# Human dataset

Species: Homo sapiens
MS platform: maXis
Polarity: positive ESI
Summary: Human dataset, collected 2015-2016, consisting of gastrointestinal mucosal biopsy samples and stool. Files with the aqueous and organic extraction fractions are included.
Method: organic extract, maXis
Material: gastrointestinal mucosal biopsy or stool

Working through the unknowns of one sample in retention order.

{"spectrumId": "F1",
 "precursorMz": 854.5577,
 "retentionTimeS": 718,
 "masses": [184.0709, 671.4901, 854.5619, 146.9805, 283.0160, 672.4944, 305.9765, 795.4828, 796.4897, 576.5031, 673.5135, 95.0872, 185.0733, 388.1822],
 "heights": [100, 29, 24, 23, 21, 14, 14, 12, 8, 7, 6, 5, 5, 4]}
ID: Tentative composition C50H81NO8P+. A better scan would help confirm this. Confidence 0.74.
Assigned peaks: m/z 576.5031 C33H71NO4P+ | m/z 795.4828 C47H72O8P+ | m/z 796.4897 C46H71NO8P+ | m/z 854.5619 C50H81NO8P+ (precursor)

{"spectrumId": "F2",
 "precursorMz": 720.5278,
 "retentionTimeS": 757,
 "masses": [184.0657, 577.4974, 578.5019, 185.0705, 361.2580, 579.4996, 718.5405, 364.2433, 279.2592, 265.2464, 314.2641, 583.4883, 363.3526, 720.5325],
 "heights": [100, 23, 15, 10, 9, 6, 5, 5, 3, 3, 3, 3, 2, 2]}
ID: Tentative composition C42H75NO6P+. Another ion of the same compound would help confirm this.

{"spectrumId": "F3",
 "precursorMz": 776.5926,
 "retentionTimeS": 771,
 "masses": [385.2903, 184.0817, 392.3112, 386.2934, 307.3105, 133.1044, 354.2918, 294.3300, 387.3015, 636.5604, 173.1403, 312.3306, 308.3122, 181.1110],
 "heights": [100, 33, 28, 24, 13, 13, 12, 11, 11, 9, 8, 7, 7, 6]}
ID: A weak lead: PC 34:2, C42H80NO8P, [M+NH4]+. What was isolated is the M+1 isotope of that ion. Confidence 0.57.

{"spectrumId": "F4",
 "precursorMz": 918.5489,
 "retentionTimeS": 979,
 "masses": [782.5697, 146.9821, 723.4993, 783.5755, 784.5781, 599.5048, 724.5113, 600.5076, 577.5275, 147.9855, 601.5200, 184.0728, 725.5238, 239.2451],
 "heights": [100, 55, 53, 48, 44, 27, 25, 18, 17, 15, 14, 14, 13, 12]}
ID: No annotation.
